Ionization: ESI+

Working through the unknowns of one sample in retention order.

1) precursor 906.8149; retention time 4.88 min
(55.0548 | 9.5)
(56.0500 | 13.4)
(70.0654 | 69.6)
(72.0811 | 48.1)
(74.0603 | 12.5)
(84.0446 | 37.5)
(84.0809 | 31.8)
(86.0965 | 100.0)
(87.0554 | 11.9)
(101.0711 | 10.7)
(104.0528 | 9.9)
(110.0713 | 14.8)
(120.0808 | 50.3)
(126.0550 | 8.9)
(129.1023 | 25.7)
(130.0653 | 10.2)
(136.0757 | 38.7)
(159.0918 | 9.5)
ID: Low-mass fragments fit 159.0918 C10H11N2+, 136.0757 C8H10NO+, 130.0653 C9H8N+, 129.1023 C6H13N2O+, 126.0550 C6H8NO2+, 120.0808 C8H10N+, 110.0713 C5H8N3+, 101.0711 C4H9N2O+, 87.0554 C3H7N2O+, 86.0965 C5H12N+, 84.0809 C5H10N+, 84.0446 C4H6NO+, 74.0603 C3H8NO+, 72.0811 C4H10N+, 70.0654 C4H8N+, 56.0500 C3H6N+, 55.0548 C4H7+. Possible markers: 136.0757 (tyrosine immonium), 120.0808 (phenylalanine immonium), 86.0965 (leucine or isoleucine immonium). No confident formula. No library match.

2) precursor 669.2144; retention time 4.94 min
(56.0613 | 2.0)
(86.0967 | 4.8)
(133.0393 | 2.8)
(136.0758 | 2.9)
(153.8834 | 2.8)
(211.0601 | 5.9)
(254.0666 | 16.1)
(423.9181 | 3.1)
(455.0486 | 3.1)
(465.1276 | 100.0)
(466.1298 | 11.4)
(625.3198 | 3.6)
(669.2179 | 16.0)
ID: Ranked ion formulas (unconfirmed): C40H34N2O6P+, score 0.22. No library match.

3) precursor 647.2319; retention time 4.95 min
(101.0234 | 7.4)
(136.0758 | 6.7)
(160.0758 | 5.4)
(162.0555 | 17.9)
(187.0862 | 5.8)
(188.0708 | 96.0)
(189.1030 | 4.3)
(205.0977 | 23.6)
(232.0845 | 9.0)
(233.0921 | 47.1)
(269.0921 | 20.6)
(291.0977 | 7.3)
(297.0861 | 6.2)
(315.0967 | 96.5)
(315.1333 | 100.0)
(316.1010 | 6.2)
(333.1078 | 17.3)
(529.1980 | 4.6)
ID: Low-mass fragments fit 136.0758 C8H10NO+, 101.0234 C4H5O3+. No confident formula. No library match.
